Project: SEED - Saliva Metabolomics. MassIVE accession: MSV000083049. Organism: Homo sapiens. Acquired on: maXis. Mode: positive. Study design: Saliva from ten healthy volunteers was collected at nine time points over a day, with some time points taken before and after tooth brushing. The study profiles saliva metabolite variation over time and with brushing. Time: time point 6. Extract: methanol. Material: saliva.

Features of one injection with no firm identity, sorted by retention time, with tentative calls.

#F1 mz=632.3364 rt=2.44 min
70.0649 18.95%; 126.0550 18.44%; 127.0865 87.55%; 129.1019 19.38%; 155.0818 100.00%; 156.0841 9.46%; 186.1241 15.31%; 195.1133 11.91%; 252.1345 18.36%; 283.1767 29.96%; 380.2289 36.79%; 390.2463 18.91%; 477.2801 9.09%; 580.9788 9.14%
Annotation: By mass alone: 155.0818 C7H11N2O2+, 70.0649 C4H8N+.

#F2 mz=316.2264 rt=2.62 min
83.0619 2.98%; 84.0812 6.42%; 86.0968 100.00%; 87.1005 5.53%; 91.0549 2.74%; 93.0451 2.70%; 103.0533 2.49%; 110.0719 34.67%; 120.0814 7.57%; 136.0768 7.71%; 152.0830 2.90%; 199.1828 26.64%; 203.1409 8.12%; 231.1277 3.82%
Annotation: Best ion formula, uncertain: C20H30NO2+. This scan alone may not settle the call.
Peak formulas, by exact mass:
- 84.0812: C5H10N+
- 86.0968: C5H12N+
- 120.0814: C8H10N+
- 136.0768: C8H10NO+

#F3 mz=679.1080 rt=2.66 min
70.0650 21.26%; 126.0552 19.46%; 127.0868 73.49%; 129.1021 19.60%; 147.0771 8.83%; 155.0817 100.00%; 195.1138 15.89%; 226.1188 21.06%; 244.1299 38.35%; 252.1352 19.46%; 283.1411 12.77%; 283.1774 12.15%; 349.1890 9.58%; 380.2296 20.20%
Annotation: By mass alone: 155.0817 C7H11N2O2+, 127.0868 C6H11N2O+, 126.0552 C6H8NO2+, 70.0650 C4H8N+.

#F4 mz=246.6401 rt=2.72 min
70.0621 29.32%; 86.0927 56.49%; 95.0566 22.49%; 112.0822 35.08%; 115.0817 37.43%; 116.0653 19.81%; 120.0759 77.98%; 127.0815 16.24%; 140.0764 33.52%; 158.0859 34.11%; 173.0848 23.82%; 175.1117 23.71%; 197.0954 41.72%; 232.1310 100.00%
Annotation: No annotation.

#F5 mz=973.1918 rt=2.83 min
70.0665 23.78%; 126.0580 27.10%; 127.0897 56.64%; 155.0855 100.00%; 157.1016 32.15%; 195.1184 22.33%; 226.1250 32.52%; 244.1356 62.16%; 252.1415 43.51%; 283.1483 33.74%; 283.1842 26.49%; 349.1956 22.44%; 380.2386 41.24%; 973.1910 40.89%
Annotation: By mass alone: 157.1016 C12H13+, 155.0855 C12H11+.

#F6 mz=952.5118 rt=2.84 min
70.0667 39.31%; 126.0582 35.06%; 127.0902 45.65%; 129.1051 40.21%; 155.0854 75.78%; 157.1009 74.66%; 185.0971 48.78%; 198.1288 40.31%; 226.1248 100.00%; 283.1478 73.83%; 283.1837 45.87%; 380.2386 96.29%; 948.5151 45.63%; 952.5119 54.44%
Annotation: By mass alone: 157.1009 C12H13+, 155.0854 C12H11+.

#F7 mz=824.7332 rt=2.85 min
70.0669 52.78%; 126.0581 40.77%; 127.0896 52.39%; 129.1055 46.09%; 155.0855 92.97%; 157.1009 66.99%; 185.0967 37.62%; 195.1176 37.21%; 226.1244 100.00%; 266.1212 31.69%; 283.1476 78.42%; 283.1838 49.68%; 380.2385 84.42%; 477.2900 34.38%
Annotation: By mass alone: 157.1009 C12H13+, 155.0855 C12H11+.

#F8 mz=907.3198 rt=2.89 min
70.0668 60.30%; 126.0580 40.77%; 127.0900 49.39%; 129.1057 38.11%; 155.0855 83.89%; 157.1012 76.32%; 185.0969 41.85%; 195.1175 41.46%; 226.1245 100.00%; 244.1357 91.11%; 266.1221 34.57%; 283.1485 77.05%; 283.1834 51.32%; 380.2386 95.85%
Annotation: By mass alone: 157.1012 C12H13+, 155.0855 C12H11+.

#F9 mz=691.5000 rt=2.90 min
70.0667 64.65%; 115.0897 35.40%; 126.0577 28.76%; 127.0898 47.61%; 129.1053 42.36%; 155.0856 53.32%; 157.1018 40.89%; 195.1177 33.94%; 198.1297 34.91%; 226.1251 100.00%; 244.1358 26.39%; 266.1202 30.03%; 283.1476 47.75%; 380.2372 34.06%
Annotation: By mass alone: 157.1018 C12H13+, 155.0856 C12H11+.

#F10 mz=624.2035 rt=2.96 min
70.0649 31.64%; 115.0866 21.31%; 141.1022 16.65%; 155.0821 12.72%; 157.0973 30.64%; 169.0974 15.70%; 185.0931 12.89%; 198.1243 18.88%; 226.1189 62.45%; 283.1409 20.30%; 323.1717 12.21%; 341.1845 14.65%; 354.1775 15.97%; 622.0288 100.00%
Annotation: By mass alone: 169.0974 C8H13N2O2+, 157.0973 C7H13N2O2+, 155.0821 C7H11N2O2+, 115.0866 C5H11N2O+, 70.0649 C4H8N+.

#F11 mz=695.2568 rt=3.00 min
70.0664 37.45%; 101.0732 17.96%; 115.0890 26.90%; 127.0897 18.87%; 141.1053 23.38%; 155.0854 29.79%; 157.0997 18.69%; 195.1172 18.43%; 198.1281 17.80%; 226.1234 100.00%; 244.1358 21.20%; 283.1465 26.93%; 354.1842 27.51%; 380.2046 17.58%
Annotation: By mass alone: 155.0854 C12H11+.

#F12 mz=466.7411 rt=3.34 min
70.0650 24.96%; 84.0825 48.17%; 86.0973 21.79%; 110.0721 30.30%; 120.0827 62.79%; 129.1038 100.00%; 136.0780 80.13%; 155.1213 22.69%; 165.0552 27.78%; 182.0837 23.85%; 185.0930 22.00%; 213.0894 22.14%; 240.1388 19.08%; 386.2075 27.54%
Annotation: By mass alone: 86.0973 C5H12N+, 70.0650 C4H8N+.

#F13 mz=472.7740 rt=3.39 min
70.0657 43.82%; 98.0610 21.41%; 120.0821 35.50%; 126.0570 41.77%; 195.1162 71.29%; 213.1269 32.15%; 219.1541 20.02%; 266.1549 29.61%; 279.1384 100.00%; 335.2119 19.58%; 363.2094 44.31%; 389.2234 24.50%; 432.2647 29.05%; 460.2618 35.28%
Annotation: By mass alone: 70.0657 C4H8N+.

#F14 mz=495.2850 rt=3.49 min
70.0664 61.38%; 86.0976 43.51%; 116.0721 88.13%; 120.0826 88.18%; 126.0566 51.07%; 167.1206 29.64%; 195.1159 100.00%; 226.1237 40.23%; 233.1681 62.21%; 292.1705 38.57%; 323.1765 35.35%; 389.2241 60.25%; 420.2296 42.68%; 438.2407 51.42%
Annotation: Unassigned.

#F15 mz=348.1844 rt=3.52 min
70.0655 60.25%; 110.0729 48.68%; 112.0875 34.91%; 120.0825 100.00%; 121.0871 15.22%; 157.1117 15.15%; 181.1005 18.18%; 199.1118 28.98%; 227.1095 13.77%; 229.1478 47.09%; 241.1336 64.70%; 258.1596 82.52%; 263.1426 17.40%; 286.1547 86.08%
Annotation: By mass alone: 70.0655 C4H8N+.

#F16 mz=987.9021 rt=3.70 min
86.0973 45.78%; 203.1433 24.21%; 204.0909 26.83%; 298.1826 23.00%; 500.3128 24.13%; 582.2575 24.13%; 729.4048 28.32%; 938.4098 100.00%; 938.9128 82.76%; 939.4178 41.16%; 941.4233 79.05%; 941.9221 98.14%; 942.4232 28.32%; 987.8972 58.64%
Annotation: By mass alone: 86.0973 C5H12N+.

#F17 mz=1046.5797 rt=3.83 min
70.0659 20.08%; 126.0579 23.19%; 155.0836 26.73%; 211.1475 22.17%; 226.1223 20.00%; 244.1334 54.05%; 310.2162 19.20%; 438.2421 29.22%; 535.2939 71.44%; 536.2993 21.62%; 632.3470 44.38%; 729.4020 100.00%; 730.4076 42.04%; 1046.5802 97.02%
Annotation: By mass alone: 70.0659 C4H8N+.

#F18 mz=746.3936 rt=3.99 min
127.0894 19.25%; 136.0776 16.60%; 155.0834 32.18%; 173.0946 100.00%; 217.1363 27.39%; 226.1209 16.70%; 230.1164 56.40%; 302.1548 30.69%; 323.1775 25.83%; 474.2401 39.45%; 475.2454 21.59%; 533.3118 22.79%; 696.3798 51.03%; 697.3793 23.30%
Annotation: Unknown.

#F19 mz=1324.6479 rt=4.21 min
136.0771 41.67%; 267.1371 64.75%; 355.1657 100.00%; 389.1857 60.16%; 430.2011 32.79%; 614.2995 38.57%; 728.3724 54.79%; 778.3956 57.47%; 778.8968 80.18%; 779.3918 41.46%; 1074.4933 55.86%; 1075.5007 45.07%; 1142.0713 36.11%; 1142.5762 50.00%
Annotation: Not annotated.

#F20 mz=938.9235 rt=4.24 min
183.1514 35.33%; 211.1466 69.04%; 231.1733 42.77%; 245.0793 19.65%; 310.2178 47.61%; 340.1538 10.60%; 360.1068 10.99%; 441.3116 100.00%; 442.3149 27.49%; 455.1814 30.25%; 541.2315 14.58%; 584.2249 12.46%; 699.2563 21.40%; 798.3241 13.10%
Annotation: No annotation.

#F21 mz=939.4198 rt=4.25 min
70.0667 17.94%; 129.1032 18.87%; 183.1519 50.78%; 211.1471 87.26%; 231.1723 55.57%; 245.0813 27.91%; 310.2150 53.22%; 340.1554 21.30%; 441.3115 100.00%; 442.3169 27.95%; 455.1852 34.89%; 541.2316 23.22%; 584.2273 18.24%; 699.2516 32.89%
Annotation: By mass alone: 129.1032 C6H13N2O+.

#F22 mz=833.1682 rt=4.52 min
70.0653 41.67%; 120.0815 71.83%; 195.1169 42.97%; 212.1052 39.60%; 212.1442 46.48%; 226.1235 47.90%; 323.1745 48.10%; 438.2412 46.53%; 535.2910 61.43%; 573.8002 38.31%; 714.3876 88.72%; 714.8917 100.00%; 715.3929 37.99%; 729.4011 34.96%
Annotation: By mass alone: 120.0815 C8H10N+, 70.0653 C4H8N+.

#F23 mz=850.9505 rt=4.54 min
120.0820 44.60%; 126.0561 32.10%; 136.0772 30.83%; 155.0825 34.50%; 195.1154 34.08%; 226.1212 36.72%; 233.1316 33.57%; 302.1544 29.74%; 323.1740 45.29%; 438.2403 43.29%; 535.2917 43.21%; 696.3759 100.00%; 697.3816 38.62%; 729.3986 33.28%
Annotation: No annotation.

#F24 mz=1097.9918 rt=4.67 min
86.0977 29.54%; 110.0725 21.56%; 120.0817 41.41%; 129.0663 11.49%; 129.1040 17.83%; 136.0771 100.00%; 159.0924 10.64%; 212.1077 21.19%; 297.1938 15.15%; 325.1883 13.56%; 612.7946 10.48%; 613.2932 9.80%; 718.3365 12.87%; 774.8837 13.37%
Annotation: By mass alone: 159.0924 C10H11N2+, 129.0663 C5H9N2O2+, 120.0817 C8H10N+.

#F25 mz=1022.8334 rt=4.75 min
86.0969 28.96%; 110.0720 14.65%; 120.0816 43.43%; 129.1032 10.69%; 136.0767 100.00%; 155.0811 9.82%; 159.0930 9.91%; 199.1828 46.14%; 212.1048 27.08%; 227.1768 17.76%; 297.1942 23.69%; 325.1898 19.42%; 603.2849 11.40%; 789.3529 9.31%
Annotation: By mass alone: 129.1032 C6H13N2O+, 120.0816 C8H10N+, 86.0969 C5H12N+.

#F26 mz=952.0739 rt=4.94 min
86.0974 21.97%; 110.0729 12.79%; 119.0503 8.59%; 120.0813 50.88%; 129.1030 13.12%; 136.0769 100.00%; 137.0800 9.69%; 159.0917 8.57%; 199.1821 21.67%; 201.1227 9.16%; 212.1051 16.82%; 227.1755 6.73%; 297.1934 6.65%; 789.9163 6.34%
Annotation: By mass alone: 159.0917 C10H11N2+, 129.1030 C6H13N2O+, 120.0813 C8H10N+.

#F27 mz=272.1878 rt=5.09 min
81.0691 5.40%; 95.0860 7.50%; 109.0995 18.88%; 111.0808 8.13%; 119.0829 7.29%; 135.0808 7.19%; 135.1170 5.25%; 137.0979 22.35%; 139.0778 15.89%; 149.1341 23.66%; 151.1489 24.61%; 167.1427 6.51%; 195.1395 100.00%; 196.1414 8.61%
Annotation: By mass alone: 151.1489 C11H19+, 135.1170 C10H15+, 111.0808 C7H11O+, 95.0860 C7H11+.

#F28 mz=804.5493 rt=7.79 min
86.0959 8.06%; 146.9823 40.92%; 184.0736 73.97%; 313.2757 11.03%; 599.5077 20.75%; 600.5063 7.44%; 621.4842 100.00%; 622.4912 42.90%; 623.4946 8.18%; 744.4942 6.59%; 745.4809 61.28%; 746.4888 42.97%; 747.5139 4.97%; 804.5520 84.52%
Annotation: Likely formula C44H80NO8P ([M+Na]+, ion C44H80NNaO8P+). Likely class: Glycerophospholipids.
Peak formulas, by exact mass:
- 86.0959: C5H12N+
- 146.9823: C2H5NaO4P+
- 313.2757: C19H37O3+
- 599.5077: C42H65NO+•
- 622.4912: C35H70NNaO4P+
- 744.4942: C41H72NNaO7P+
- 745.4809: C41H71NaO8P+
- 746.4888: C41H72NaO8P+•
- 804.5520: C44H80NNaO8P+ precursor
